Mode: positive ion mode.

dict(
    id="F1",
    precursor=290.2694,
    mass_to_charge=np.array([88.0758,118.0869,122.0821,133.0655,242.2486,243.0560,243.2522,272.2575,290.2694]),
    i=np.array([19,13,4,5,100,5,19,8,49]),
    annotation=["C4H10NO+","C5H12NO2+","","","C15H32NO+ (CH4O2 lost)","","","C16H34NO2+ (H2O lost)","C16H36NO3+ precursor"]
)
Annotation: C16H36NO3+; most likely C16H35NO3 as [M+H]+. No structure assigned. Class: Organonitrogen compounds. Observed at 5.3 min.
Structure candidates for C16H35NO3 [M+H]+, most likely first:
- N,N-bis(2-hydroxyethyl)dodecan-1-amine oxide, CCCCCCCCCCCC[N+]([O-])(CCO)CCO 0.46
- not listed 0.54

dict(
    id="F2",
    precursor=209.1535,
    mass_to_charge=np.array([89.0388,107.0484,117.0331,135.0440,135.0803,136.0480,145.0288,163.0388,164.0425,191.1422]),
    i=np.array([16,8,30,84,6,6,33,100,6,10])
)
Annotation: The ion is C13H21O2+. This scan alone may not settle the call. Some main peaks are unassigned, so the spectrum may be mixed. Observed at 4.1 min.

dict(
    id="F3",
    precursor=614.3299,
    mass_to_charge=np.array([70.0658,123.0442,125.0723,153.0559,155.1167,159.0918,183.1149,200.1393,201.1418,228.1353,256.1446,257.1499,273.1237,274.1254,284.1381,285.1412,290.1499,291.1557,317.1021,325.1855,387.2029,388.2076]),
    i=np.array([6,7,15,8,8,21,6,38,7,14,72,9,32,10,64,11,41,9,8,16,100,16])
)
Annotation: By mass alone: 159.0918 C10H11N2+, 123.0442 C7H7O2+. Commonly read as 159.0918 (tryptophan immonium), though other structures fit. Observed at 3.9 min.

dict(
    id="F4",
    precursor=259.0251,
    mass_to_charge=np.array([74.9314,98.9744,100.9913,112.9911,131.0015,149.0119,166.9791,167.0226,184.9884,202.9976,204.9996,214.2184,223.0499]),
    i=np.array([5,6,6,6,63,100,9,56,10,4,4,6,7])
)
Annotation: Reads as metal adduct ion. Observed at 4.6 min.

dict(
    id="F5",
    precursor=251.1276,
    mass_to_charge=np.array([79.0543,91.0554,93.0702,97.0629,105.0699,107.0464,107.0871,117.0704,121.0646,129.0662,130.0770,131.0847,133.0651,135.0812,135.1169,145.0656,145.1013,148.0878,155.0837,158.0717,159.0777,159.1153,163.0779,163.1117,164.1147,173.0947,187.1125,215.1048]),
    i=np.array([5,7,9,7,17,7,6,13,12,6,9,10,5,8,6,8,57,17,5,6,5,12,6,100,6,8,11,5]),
    annotation=["C6H7+","","C7H9+","","C8H9+","","","C9H9+","C8H9O+","","","C10H11+","C9H9O+","C9H11O+","C10H15+","C10H9O+","C11H13+","C10H12O+•","","","","","","C11H15O+ (C3H4O3 lost)","","","C13H15O+ (CH2O2 + H2O lost)",""]
)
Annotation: C14H19O4+; most likely C14H18O4 as [M+H]+. No structure assigned. Observed at 3.6 min.

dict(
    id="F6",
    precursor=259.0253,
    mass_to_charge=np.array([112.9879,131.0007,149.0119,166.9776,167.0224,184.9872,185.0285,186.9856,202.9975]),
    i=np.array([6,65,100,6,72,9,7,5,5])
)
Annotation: Reads as metal adduct ion. Observed at 5.3 min.

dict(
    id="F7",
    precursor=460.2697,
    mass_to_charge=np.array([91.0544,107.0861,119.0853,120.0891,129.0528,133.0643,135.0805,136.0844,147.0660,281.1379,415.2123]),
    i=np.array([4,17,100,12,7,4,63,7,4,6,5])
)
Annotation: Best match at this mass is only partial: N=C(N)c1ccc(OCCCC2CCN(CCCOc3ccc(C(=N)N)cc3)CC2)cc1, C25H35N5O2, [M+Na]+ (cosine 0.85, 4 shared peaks). By mass alone: 135.0805 C9H11O+, 119.0853 C9H11+. Observed at 5.8 min.

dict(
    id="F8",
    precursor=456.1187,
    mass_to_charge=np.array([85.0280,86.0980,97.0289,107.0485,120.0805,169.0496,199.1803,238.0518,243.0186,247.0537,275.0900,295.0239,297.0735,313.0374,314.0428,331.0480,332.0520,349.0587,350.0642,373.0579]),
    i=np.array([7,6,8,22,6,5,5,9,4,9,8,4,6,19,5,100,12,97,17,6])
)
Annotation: By mass alone: 169.0496 C8H9O4+, 120.0805 C8H10N+, 97.0289 C5H5O2+, 85.0280 C4H5O2+. Observed at 3.6 min.

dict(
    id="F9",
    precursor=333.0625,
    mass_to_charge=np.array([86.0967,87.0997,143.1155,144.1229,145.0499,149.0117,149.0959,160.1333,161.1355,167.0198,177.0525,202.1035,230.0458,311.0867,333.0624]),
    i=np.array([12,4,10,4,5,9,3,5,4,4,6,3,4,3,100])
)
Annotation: The ion is C12H14N4NaO4S+. This ion alone may not settle the call. Observed at 3.9 min.

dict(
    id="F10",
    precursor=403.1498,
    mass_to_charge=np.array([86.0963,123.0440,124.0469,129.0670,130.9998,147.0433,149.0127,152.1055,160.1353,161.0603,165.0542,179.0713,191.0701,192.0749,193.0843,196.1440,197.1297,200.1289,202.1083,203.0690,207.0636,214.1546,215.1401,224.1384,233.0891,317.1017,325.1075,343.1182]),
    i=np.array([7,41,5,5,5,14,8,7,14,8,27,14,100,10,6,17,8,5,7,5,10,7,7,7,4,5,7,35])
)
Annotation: By mass alone: 123.0440 C7H7O2+, 86.0963 C5H12N+. Observed at 3.8 min.

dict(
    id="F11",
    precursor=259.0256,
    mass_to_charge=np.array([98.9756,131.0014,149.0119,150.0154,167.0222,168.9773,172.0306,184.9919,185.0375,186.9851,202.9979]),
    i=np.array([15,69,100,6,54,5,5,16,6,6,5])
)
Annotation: Reads as metal adduct ion. Observed at 5.9 min.

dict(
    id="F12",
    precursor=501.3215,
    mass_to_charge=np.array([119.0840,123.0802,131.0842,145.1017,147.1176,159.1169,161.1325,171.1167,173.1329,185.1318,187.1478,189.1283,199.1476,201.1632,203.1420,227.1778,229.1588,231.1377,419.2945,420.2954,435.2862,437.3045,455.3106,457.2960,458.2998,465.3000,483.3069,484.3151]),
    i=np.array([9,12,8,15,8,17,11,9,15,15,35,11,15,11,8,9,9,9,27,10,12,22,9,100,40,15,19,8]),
    annotation=["","C8H11O+","","C11H13+","C11H15+","C12H15+","C12H17+","C13H15+","C13H17+","C14H17+","C14H19+","","C15H19+","C15H21+","C14H19O+","","C16H21O+","C15H19O2+","C29H39O2+ (CH6O4 lost)","","","C29H41O3+ (CH2O2 + H2O lost)","","C28H41O5+ (C2H4O lost)","","C30H41O4+ (2 H2O lost)","",""]
)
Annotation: C30H45O6+; most likely C30H44O6 as [M+H]+. No structure assigned. Observed at 4.2 min.

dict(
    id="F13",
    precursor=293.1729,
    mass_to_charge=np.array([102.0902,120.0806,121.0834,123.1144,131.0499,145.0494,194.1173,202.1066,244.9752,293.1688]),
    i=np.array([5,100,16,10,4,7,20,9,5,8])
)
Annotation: By mass alone: 145.0494 C6H9O4+, 120.0806 C8H10N+. Commonly read as 120.0806 (phenylalanine immonium), though other structures fit. Observed at 3.6 min.

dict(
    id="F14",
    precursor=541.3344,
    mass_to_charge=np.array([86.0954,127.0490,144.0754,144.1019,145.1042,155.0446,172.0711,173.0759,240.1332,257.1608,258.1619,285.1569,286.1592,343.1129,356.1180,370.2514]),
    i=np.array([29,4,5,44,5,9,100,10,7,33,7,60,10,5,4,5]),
    annotation=["C5H12N+","","","C7H14NO2+","","C6H7N2O3+","C6H10N3O3+","","","C11H21N4O3+","","C14H23NO5+•","","","",""]
)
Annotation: Ion formula probably C25H45N6O7+. Observed at 3.8 min.

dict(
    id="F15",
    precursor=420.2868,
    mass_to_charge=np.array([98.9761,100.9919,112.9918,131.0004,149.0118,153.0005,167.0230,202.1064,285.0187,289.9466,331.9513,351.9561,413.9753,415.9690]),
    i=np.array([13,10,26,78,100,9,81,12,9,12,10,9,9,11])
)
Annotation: C23H38N3O4+; most likely C23H37N3O4 as [M+H]+. No structure assigned. Observed at 4.5 min.

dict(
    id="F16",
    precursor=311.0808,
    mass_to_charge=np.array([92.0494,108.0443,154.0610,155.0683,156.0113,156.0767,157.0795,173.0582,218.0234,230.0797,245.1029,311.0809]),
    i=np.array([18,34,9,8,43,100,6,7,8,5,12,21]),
    annotation=["C6H6N+ (*c1ccc(N)cc1)","C6H6NO+","C6H8N3O2+ (*Nc1cc(OC)nc(OC)n1)","","C6H6NO2S+ (*S(=O)(=O)c1ccc(N)cc1)","C6H10N3O2+ (*Nc1cc(OC)nc(OC)n1)","","","C6H8N3O4S+ (*S(=O)(=O)Nc1cc(OC)nc(OC)n1)","","C12H13N4O2+ (H2O2S lost)","C12H15N4O4S+ precursor"]
)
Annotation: [M+H]+ of C12H14N4O4S, probably Sulfadimethoxine, COc1cc(NS(=O)(=O)c2ccc(N)cc2)nc(OC)n1. Class: Benzene and substituted derivatives. Observed at 3.9 min.
Structure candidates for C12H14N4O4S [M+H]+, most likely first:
- Sulfadimethoxine, COc1cc(NS(=O)(=O)c2ccc(N)cc2)nc(OC)n1 0.79
- sulphamoprine, COc1cc(OC)nc(NS(=O)(=O)c2ccc(N)cc2)n1 0.09
- Sulfadoxine, COc1ncnc(NS(=O)(=O)c2ccc(N)cc2)c1OC 0.05
- not listed 0.07

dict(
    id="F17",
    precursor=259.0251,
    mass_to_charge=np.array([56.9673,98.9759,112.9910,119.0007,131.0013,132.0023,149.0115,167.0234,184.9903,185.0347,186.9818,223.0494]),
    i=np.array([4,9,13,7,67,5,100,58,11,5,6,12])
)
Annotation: Reads as metal adduct ion. Observed at 6.4 min.

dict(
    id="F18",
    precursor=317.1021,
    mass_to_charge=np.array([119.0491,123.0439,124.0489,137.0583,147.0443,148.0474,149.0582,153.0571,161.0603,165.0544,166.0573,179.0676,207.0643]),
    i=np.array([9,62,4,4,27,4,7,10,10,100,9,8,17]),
    annotation=["C8H7O+","C7H7O2+","","","C9H7O2+","","","","C10H9O2+","C9H9O3+","","","C11H11O4+"]
)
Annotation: C17H17O6+; most likely C17H16O6 as [M+H]+. No structure assigned. Observed at 3.9 min.

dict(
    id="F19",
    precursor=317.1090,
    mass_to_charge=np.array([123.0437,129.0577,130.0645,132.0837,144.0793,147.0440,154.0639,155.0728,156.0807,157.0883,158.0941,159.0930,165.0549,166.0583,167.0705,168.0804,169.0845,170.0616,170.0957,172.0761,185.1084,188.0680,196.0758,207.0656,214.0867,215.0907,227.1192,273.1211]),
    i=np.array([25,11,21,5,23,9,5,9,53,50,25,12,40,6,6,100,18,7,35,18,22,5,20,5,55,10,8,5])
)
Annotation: Probably not a sample metabolite as such: calcium adduct ion, CaC7H23N3O8+. Observed at 3.9 min.

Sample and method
Organism or sample type: Malus domestica
Instrument: maXis
Material: apple cider
Strain: Granny
Tags: apple cider
Repository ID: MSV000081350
